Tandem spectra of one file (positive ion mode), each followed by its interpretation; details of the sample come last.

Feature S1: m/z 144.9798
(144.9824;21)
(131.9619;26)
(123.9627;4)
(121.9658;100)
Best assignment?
Reads as inorganic or metal-containing ion. (p = 0.80). Eluted at 520 s.

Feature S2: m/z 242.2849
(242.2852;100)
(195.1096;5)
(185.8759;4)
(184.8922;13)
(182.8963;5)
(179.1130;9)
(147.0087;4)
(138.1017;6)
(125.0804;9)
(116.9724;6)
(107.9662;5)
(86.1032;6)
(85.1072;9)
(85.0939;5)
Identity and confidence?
Best ion formula, uncertain: C16H36N+. Eluted at 521 s.

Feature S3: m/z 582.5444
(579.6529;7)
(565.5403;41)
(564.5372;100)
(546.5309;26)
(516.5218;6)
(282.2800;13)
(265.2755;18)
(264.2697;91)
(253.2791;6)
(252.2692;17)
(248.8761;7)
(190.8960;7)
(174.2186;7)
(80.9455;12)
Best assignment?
Composition C36H72NO4+; not identified further. A better scan would help confirm this. Eluted at 524 s.

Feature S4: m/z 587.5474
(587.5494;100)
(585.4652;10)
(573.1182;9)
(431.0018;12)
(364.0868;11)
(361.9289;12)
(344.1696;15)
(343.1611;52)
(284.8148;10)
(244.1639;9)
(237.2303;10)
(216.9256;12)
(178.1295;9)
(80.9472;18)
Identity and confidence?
Best ion formula, uncertain: C36H72N2NaO2+. This ion alone may not settle the call. Eluted at 526 s.

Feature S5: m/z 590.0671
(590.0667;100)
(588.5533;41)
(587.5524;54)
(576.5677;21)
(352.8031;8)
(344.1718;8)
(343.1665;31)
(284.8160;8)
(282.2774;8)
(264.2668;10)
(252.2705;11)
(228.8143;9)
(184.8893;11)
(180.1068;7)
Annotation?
Reads as inorganic or metal-containing ion. A better scan would help confirm this. (p = 0.78). Eluted at 527 s.

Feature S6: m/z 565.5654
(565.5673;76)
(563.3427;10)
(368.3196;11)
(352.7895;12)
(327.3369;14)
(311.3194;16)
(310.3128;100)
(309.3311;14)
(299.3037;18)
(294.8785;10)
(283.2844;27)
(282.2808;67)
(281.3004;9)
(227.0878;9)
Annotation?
Composition C36H73N2O2+; not identified further. A better scan would help confirm this. Eluted at 528 s.

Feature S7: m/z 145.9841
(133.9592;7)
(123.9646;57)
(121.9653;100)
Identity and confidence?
Reads as inorganic or metal-containing ion. (p = 0.80). Eluted at 530 s.

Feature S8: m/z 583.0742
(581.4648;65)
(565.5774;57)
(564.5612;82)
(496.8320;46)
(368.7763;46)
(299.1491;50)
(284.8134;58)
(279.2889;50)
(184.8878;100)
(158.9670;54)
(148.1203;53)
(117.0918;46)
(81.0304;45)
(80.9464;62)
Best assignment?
Reads as inorganic or metal-containing ion. A better scan would help confirm this. (p = 0.78). Eluted at 531 s.

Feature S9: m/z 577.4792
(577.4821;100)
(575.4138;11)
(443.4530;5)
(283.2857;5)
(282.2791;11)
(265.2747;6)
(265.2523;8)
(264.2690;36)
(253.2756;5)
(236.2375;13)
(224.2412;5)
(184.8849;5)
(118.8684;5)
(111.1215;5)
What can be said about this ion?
Best ion formula, uncertain: C34H66NaO5+. A better scan would help confirm this. Eluted at 538 s.

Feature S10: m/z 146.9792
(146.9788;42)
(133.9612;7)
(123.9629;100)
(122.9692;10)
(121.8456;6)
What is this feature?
Reads as inorganic or metal-containing ion. (p = 0.80). Eluted at 539 s.

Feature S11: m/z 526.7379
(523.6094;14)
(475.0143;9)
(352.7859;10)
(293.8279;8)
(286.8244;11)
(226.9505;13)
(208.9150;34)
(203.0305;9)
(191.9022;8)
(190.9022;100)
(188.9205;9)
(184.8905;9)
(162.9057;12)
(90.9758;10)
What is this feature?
Reads as inorganic or metal-containing ion. (p = 0.65). Eluted at 540 s.

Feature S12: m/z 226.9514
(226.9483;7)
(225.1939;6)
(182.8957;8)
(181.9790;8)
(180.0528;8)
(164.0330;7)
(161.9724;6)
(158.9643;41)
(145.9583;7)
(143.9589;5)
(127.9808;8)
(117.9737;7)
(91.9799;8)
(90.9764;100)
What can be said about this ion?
Reads as inorganic or metal-containing ion. (p = 0.80). Eluted at 542 s.

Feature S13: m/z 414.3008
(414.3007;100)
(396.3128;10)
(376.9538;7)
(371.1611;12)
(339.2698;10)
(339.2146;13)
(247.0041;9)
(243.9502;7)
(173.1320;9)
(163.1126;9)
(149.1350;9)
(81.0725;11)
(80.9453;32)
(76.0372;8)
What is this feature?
Best ion formula, uncertain: C26H40NO3+. Eluted at 543 s.

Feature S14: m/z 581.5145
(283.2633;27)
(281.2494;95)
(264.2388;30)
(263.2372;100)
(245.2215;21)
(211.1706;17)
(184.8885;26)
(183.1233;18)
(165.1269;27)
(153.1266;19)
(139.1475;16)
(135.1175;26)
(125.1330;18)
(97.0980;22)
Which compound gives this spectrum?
C36H69O5+; most likely C36H68O5 as [M+H]+. No structure assigned. Eluted at 547 s.

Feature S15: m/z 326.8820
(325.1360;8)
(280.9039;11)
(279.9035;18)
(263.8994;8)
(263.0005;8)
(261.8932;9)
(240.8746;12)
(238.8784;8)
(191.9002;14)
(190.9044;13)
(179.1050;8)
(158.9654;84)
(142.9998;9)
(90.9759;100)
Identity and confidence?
Reads as inorganic or metal-containing ion. (p = 0.65). Eluted at 547 s.

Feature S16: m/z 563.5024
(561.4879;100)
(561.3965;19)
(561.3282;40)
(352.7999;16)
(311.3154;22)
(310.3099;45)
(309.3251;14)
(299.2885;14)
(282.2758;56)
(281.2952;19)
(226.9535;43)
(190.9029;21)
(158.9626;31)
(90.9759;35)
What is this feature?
Composition C36H67O4+; not identified further. A better scan would help confirm this. Some main peaks are unassigned, so the spectrum may be mixed. Eluted at 548 s.

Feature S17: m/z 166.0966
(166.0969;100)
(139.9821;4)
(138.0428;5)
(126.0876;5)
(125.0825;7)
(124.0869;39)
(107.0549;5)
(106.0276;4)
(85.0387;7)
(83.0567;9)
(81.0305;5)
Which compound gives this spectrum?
Fragments with one fitting formula: 124.0869 C6H10N3+, 85.0387 C3H5N2O+. Formula: undetermined. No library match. Eluted at 548 s.

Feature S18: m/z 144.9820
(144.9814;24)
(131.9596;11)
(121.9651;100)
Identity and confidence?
Reads as inorganic or metal-containing ion. (p = 0.80). Eluted at 551 s.

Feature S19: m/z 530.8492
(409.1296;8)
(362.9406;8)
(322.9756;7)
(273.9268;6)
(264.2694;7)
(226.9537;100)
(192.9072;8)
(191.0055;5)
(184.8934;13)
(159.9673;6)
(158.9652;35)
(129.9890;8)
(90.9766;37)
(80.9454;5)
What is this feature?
Reads as inorganic or metal-containing ion. (p = 0.65). Eluted at 557 s.

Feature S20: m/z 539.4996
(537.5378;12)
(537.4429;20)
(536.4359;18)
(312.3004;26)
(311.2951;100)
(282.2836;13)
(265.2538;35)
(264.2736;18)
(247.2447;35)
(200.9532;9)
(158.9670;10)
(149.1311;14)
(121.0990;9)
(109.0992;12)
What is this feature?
Formula: undetermined. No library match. Eluted at 560 s.

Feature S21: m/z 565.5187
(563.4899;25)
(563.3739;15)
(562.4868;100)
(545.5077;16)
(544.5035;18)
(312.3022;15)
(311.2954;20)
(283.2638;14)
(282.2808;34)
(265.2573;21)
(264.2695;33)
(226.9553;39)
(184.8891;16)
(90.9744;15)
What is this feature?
Best ion formula, uncertain: C36H69O4+. Some main peaks are unassigned, so the spectrum may be mixed. Eluted at 562 s.

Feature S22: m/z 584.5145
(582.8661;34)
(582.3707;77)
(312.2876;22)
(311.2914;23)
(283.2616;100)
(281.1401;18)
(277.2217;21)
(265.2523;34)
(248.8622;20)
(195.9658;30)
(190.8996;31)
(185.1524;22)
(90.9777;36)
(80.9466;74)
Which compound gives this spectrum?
Formula: undetermined. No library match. Eluted at 562 s.

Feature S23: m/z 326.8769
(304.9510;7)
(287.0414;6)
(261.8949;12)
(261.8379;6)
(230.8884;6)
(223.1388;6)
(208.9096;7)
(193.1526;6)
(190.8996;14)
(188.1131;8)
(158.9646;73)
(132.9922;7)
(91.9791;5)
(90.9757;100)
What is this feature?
Reads as inorganic or metal-containing ion. (p = 0.80). Eluted at 563 s.

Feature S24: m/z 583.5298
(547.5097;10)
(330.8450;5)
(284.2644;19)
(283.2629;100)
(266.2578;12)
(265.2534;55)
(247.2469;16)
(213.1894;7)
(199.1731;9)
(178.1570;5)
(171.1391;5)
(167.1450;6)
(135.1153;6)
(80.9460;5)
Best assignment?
Composition C36H71O5+; not identified further. A better scan would help confirm this. (p = 0.94). Eluted at 564 s.
Assigned peaks: 547.5097 C36H67O3+; 283.2629 C18H35O2+

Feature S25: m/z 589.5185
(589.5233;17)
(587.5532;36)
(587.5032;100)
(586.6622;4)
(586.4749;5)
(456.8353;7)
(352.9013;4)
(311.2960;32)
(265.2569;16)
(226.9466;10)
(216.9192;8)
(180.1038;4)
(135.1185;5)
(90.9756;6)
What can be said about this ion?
Best ion formula, uncertain: C36H70NaO4+. A better scan would help confirm this. Eluted at 565 s.

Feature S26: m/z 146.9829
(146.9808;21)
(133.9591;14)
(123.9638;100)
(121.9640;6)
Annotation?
Reads as inorganic or metal-containing ion. (p = 0.80). Eluted at 566 s.

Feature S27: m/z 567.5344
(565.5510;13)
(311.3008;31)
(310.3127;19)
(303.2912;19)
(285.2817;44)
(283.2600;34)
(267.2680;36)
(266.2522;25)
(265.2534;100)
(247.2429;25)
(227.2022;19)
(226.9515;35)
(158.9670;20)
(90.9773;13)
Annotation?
Best ion formula, uncertain: C36H71O4+. Some main peaks are unassigned, so the spectrum may be mixed. Eluted at 566 s.

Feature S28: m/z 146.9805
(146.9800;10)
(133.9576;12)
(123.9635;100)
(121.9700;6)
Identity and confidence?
Reads as inorganic or metal-containing ion. (p = 0.80). Eluted at 568 s.

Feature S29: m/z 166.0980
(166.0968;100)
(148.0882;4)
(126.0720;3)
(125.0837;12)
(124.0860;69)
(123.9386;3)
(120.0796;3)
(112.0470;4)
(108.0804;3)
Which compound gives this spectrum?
C8H12N3O+; most likely C8H11N3O as [M+H]+. No structure assigned. A better scan would help confirm this. (p = 0.93). Eluted at 571 s.
Assigned peaks: 166.0968 C8H12N3O+ (precursor); 124.0860 C6H10N3+; 108.0804 C7H10N+

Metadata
Species: Homo sapiens
Instrument: impact
Extract: ethanol-water (9:1)
Time: day 2
Clinical group: healthy
Method: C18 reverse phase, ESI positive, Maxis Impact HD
Material: feces
Dataset: Malawi Legume Study
MassIVE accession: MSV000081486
